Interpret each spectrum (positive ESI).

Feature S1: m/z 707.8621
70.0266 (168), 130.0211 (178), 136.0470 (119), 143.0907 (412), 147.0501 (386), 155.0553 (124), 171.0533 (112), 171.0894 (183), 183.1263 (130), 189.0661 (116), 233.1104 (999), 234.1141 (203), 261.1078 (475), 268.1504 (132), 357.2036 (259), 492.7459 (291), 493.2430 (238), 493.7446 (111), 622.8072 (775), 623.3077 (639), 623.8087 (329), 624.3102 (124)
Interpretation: No confident formula. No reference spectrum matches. Retention time: 170 s.

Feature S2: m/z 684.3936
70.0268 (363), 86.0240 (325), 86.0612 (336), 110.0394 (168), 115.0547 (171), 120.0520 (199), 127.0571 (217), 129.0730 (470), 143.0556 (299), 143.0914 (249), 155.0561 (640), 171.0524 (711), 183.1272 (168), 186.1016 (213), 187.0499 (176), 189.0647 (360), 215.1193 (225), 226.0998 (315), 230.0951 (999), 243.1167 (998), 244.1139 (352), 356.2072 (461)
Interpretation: By mass alone: 115.0547 C9H7+, 86.0240 C3H4NO2+. No confident formula. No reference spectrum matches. Retention time: 174 s.

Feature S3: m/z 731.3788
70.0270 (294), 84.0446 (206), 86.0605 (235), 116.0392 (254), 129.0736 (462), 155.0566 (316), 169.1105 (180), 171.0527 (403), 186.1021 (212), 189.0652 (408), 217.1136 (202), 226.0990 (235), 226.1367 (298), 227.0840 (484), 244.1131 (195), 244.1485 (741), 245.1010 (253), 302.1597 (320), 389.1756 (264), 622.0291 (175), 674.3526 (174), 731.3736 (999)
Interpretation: By mass alone: 86.0605 C4H8NO+, 84.0446 C4H6NO+. No confident formula. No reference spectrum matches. Retention time: 179 s.

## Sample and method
Species: Staphylococcus sp.
Acquired on: impact HD
Preparation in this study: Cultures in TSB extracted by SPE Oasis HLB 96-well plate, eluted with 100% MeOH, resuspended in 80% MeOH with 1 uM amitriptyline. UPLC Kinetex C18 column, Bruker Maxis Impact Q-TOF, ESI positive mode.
Medium: TSB
Setting: human skin isolate
Extract: SPE HLB, 100% MeOH elution
Material: culture extract of skin isolate
Dataset: Human Skin Microbiome Isolates
Accession: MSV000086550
